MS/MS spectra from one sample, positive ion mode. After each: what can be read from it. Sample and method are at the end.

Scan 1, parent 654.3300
147.1155, int 5 = C11H15+; 239.0456, int 5 = C11H12O4P+; 337.0221, int 20; 393.0849, int 26 = C15H23O8P2+; 469.1148, int 9 = C21H27O8P2+;
525.1781, int 49 = C25H35O8P2+; 581.2414, int 100 = C29H43O8P2+ (C4H11N lost); 582.2427, int 4; 637.3027, int 11 = C33H51O8P2+ (NH3 lost)
Assignment: [M+NH4]+ of C33H50O8P2; best candidate, uncertain: CC(C)(C)c1ccc(OP2(=O)OCC3(CO2)COP(=O)(Oc2ccc(C(C)(C)C)cc2C(C)(C)C)OC3)c(C(C)(C)C)c1. (p = 0.65). It comes off at 1218 s.
Ranked candidates for C33H50O8P2 [M+NH4]+: CC(C)(C)c1ccc(OP2(=O)OCC3(CO2)COP(=O)(Oc2ccc(C(C)(C)C)cc2C(C)(C)C)OC3)c(C(C)(C)C)c1 (0.65); something else (0.35)

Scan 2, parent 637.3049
141.0686, int 6 = C11H9+; 147.1154, int 26 = C11H15+; 161.1313, int 3; 163.0151, int 6 = C5H8O4P+; 175.0128, int 3;
189.1629, int 3; 227.0447, int 4 = C10H12O4P+; 239.0443, int 12; 260.9905, int 2; 295.1049, int 7 = C8H25O7P2+;
337.0230, int 100; 393.0843, int 91 = C15H23O8P2+; 413.0478, int 3; 469.1143, int 34 = C21H27O8P2+; 525.1788, int 79 = C25H35O8P2+;
526.1735, int 2; 581.2388, int 71 = C29H43O8P2+ (C4H8 lost); 582.2471, int 2; 637.2968, int 2 = C33H51O8P2+ (precursor)
Assignment: Ion formula probably C33H51O8P2+. This ion alone may not settle the call. (p = 0.74). It comes off at 1220 s.

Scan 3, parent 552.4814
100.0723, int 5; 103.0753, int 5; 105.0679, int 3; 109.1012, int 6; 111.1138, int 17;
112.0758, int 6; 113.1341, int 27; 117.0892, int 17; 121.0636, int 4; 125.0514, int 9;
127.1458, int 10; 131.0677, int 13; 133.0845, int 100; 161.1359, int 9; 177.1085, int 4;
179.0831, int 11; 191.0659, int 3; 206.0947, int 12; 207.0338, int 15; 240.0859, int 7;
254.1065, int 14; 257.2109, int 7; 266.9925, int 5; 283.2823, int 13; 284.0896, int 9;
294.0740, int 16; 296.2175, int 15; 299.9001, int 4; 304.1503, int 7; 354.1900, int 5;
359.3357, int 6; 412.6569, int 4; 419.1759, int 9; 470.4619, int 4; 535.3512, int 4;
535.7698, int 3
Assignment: Ion formula probably C30H66NO7+. It comes off at 1230 s.

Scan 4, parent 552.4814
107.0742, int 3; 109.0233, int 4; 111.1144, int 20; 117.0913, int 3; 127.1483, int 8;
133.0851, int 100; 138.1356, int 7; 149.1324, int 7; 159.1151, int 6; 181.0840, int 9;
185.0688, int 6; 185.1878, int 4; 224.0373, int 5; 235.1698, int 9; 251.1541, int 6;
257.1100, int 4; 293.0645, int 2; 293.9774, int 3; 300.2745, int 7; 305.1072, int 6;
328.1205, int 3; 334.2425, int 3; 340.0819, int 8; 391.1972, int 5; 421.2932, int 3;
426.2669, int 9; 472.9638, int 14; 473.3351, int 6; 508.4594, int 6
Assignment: Small ions: 149.1324 C11H17+, 127.1483 C9H19+. It comes off at 1235 s.

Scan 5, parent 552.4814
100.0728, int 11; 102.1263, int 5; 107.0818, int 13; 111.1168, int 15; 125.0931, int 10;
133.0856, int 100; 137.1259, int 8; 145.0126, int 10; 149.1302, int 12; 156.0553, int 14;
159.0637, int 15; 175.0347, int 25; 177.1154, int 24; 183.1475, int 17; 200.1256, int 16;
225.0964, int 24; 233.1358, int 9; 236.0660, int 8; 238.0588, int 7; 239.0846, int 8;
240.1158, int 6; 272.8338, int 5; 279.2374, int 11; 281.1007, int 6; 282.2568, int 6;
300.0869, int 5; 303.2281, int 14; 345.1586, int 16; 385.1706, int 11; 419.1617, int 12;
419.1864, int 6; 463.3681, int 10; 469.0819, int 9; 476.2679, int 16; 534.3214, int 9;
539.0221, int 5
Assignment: Formula candidates: C34H63N3NaO+ (63% of fragment height). Small ions: 111.1168 C8H15+, 102.1263 C6H16N+. It comes off at 1240 s.

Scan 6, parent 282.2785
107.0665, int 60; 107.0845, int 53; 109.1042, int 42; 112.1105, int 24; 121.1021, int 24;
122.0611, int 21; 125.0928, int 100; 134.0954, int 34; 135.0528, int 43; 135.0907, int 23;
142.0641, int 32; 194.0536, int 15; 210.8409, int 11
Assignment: Composition C18H36NO+; not identified further. This scan alone may not settle the call. Some main peaks are unassigned, so the spectrum may be mixed. It comes off at 1245 s.

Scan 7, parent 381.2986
101.0599, int 6 = C5H9O2+; 105.0699, int 6 = C8H9+; 107.0862, int 31 = C8H11+; 108.0928, int 16; 109.1008, int 100 = C8H13+;
111.0783, int 13; 111.1152, int 17 = C8H15+; 111.1279, int 5; 121.0996, int 37 = C9H13+; 123.1154, int 15 = C9H15+;
125.0582, int 9 = C7H9O2+; 125.0926, int 3; 130.0632, int 3; 135.1177, int 31; 137.1287, int 13;
139.1062, int 14; 160.0430, int 3; 169.0970, int 15; 210.1944, int 7; 227.1145, int 5;
300.0991, int 6; 310.0996, int 6; 322.1016, int 9
Assignment: Composition C23H41O4+; not identified further. This scan alone may not settle the call. (p = 0.97). It comes off at 1248 s.

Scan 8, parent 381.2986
101.0705, int 17; 107.0841, int 34 = C8H11+; 109.1000, int 100 = C8H13+; 109.1432, int 2; 111.0783, int 9;
121.1021, int 12; 123.0204, int 18; 123.1165, int 13 = C9H15+; 123.1666, int 8; 125.0657, int 3;
125.0979, int 3; 135.1109, int 19; 149.1319, int 5 = C11H17+; 163.1470, int 13 = C12H19+; 170.1255, int 9;
206.0930, int 20; 237.1687, int 5; 335.2477, int 3; 338.8116, int 3
Assignment: Ion formula probably C23H41O4+. (p = 0.64). It comes off at 1253 s.

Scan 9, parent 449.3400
105.0324, int 31 = C7H5O+; 107.0853, int 22 = C8H11+; 109.1007, int 26 = C8H13+; 111.1178, int 15; 123.1163, int 14 = C9H15+;
133.0283, int 31 = C8H5O2+; 147.0428, int 27 = C9H7O2+; 159.0791, int 24 = C11H11O+; 161.0591, int 20 = C10H9O2+; 165.0651, int 14;
169.0641, int 14 = C12H9O+; 169.1004, int 18 = C13H13+; 171.0797, int 33 = C12H11O+; 179.0845, int 25 = C14H11+; 183.0786, int 24 = C13H11O+;
185.0947, int 14 = C13H13O+; 187.0753, int 100 = C12H11O2+; 193.0985, int 23 = C15H13+; 195.0773, int 25; 196.0870, int 24;
197.0566, int 23; 197.0951, int 39 = C14H13O+; 199.0734, int 23 = C13H11O2+; 207.0741, int 15; 207.1144, int 19 = C16H15+;
209.0956, int 30 = C15H13O+; 211.0729, int 57 = C14H11O2+; 211.1123, int 54 = C15H15O+; 212.0818, int 14; 213.0888, int 19 = C14H13O2+;
221.0932, int 61 = C16H13O+; 224.0822, int 39; 225.0898, int 54 = C15H13O2+; 227.1072, int 27 = C15H15O2+; 238.0981, int 46;
249.1249, int 12 = C18H17O+
Assignment: Likely formula C31H44O2 ([M+H]+, ion C31H45O2+). (p = 0.77). It comes off at 1261 s.
Ranked candidates: CC(=CCC1=C(C)C(=O)c2ccccc2C1=O)CCC=C(C)CCCC(C)CCCC(C)C as [M+H]+ (0.27); Phytonadione epoxide, (E,2S,3R)-, CC(=CCC12OC1(C)C(=O)c1ccccc1C2=O)CCCC(C)CCCC(C)CCCC(C)C as [M+H-H2O]+ (0.09); something else (0.64)

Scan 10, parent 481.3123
109.0999, int 31 = C8H13+; 110.0578, int 13; 121.1002, int 24 = C9H13+; 123.1117, int 20; 125.0938, int 32 = C6H14NaO+;
125.1312, int 27 = C9H17+; 147.0437, int 40 = C9H7O2+; 149.0252, int 15; 157.0643, int 15 = C11H9O+; 159.0438, int 33 = C10H7O2+;
159.1159, int 16 = C12H15+; 163.1446, int 15; 166.0757, int 16; 171.0756, int 16; 179.0835, int 14;
180.0883, int 22; 181.0963, int 15; 187.0720, int 56; 193.0999, int 19 = C15H13+; 199.0704, int 17;
201.0921, int 21; 209.0914, int 20; 211.0734, int 13; 211.1077, int 20; 212.0757, int 22;
213.0885, int 20; 221.0910, int 32; 223.1094, int 34; 224.0810, int 18; 225.0892, int 32;
226.0927, int 18; 235.1116, int 22; 238.0933, int 30; 239.1044, int 100; 241.1247, int 23;
253.1215, int 29
Assignment: Likely formula C25H46O7 ([M+Na]+, ion C25H46NaO7+). This ion alone may not settle the call. (p = 0.72). It comes off at 1262 s.

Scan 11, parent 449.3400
105.0332, int 40 = C7H5O+; 109.1012, int 15 = C8H13+; 133.0280, int 29 = C8H5O2+; 147.0426, int 26 = C9H7O2+; 157.0615, int 19;
159.0792, int 25 = C11H11O+; 161.0596, int 27 = C10H9O2+; 171.0786, int 44 = C12H11O+; 173.0580, int 14 = C11H9O2+; 179.0845, int 15 = C14H11+;
181.0624, int 13 = C13H9O+; 183.0791, int 28 = C13H11O+; 185.0940, int 14 = C13H13O+; 187.0751, int 100 = C12H11O2+; 193.1005, int 24 = C15H13+;
195.0795, int 26 = C14H11O+; 196.0862, int 15; 197.0582, int 12 = C13H9O2+; 197.0949, int 31 = C14H13O+; 199.0737, int 29 = C13H11O2+;
207.1161, int 22 = C16H15+; 209.0949, int 17 = C15H13O+; 210.1025, int 14; 211.0740, int 54 = C14H11O2+; 211.1101, int 48 = C15H15O+;
213.0891, int 23 = C14H13O2+; 221.0948, int 30 = C16H13O+; 223.0757, int 16 = C15H11O2+; 223.1092, int 12 = C16H15O+; 224.0828, int 32;
225.0908, int 68 = C15H13O2+; 235.1102, int 30 = C17H15O+; 238.0986, int 52; 239.1049, int 21; 251.1045, int 13 = C17H15O2+;
253.1203, int 16 = C17H17O2+
Assignment: Likely formula C31H44O2 ([M+H]+, ion C31H45O2+). (p = 0.79). It comes off at 1266 s.
Ranked candidates: CC(=CCC1=C(C)C(=O)c2ccccc2C1=O)CCC=C(C)CCCC(C)CCCC(C)C as [M+H]+ (0.27); Phytonadione epoxide, (E,2S,3R)-, CC(=CCC12OC1(C)C(=O)c1ccccc1C2=O)CCCC(C)CCCC(C)CCCC(C)C as [M+H-H2O]+ (0.09); something else (0.64)

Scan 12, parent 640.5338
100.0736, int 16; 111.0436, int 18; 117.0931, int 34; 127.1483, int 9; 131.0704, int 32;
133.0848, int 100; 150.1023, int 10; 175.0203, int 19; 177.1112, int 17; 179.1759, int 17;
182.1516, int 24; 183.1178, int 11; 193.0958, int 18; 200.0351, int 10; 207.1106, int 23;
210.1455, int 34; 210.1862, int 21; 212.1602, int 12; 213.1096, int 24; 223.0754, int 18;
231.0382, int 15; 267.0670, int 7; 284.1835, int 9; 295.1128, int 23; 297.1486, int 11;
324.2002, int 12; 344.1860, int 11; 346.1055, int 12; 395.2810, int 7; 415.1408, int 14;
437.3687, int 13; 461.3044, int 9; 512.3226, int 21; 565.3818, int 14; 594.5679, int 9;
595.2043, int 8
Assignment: Ion formula probably C34H74NO9+. It comes off at 1267 s.

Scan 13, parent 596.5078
107.0799, int 10; 108.0906, int 14; 109.0991, int 5; 111.1154, int 16 = C8H15+; 113.1303, int 10;
117.0920, int 12; 120.0822, int 11; 123.1132, int 13; 126.0951, int 6; 130.0593, int 8;
131.0491, int 8 = C9H7O+; 132.0626, int 7; 132.0985, int 13; 133.0856, int 100; 134.1014, int 10;
147.0401, int 10; 155.1054, int 14 = C9H15O2+; 161.0964, int 5 = C11H13O+; 171.0989, int 10; 171.1309, int 7;
176.1533, int 9; 177.1133, int 7; 187.0753, int 15; 202.1652, int 8; 219.1731, int 11 = C15H23O+;
223.0752, int 7; 227.0625, int 9; 227.0840, int 6; 240.0927, int 7; 248.2008, int 5 = C16H26NO+;
269.0999, int 9; 279.2259, int 7; 330.0728, int 7; 525.4647, int 7; 533.3810, int 6;
578.4171, int 6
Assignment: Ion formula probably C32H70NO8+. (p = 0.58). It comes off at 1268 s.
Ranked candidates for C32H66O8 [M+NH4]+: CCCCCCCCCCCCCCCCCCOCCOCCOCCOCCOCCOCCOCCO (0.22); CCCCCCCCCCOCCOCCOCCOCCOCCOCCOCCOCCCCCCCC (0.04); something else (0.74)

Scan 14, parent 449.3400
105.0331, int 24 = C7H5O+; 107.0857, int 14 = C8H11+; 109.1000, int 14 = C8H13+; 131.0845, int 20 = C10H11+; 133.0276, int 30 = C8H5O2+;
147.0434, int 18 = C9H7O2+; 157.0621, int 15; 159.0790, int 21 = C11H11O+; 161.0582, int 20 = C10H9O2+; 171.0794, int 40 = C12H11O+;
179.0844, int 23 = C14H11+; 181.0638, int 15 = C13H9O+; 183.0782, int 24 = C13H11O+; 185.0953, int 16 = C13H13O+; 187.0740, int 100 = C12H11O2+;
193.0997, int 21 = C15H13+; 195.0802, int 30 = C14H11O+; 196.0869, int 19; 197.0583, int 17 = C13H9O2+; 197.0958, int 32 = C14H13O+;
199.0738, int 28 = C13H11O2+; 207.1154, int 17 = C16H15+; 209.0956, int 24 = C15H13O+; 210.0657, int 14; 211.0751, int 33 = C14H11O2+;
211.1096, int 19 = C15H15O+; 213.0894, int 17 = C14H13O2+; 221.0956, int 46 = C16H13O+; 223.0745, int 13 = C15H11O2+; 223.1083, int 15;
224.0825, int 30; 225.0900, int 49 = C15H13O2+; 235.1114, int 16 = C17H15O+; 238.0971, int 43; 239.1037, int 16 = C16H15O2+;
251.1053, int 12 = C17H15O2+
Assignment: Likely formula C31H44O2 ([M+H]+, ion C31H45O2+). Class: Prenol lipids. (p = 0.75). It comes off at 1271 s.
Ranked candidates: Phytonadione epoxide, (E,2S,3R)-, CC(=CCC12OC1(C)C(=O)c1ccccc1C2=O)CCCC(C)CCCC(C)CCCC(C)C as [M+H-H2O]+ (0.09); CC(C=CCC(C)CCCC(C)CCCC(C)C)=CC=C1C(=O)c2ccccc2C(=O)C1C as [M+H]+ (in silico) (0.06); C#CC(C)(CCCC(C)CCCC(C)CCCC(C)C)C1=C(C)C(=O)c2ccccc2C1=O as [M+H]+ (0.03); something else (0.82)

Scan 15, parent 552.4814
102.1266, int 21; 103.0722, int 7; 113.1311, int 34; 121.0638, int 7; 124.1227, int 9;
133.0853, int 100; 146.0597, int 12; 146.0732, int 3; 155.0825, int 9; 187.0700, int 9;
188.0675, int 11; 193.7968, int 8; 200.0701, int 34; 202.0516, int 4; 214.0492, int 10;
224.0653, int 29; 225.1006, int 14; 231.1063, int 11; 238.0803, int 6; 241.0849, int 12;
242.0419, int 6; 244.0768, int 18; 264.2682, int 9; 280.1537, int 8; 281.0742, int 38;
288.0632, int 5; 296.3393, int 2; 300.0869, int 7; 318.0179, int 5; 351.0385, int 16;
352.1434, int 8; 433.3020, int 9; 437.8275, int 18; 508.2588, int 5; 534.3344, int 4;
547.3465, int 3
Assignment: Small ions: 113.1311 C8H17+, 102.1266 C6H16N+. It comes off at 1272 s.

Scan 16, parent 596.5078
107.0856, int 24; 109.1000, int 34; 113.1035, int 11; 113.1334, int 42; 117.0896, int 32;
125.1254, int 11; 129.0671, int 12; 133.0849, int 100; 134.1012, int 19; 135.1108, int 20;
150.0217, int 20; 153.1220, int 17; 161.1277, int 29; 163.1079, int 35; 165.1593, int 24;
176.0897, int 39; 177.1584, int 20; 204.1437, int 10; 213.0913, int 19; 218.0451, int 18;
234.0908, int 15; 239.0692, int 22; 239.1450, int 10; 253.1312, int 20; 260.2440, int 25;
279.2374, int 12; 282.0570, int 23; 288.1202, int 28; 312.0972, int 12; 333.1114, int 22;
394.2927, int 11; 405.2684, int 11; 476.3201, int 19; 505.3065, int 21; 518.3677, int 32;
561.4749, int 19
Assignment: Small ions: 135.1108 C5H15N2O2+, 107.0856 C8H11+. It comes off at 1273 s.

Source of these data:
Organism listed for the study: Environmental
Instrument: Agilent 6545 LC/Q-TOF
Study design: Ex vivo communities derived from human microbiome samples were incubated with a range of drugs to study microbial drug metabolism. Runs cover drug incubations in several donor communities and in GAM medium with each drug.
This injection: treatment: Dantrolene; medium: GAM medium
Title: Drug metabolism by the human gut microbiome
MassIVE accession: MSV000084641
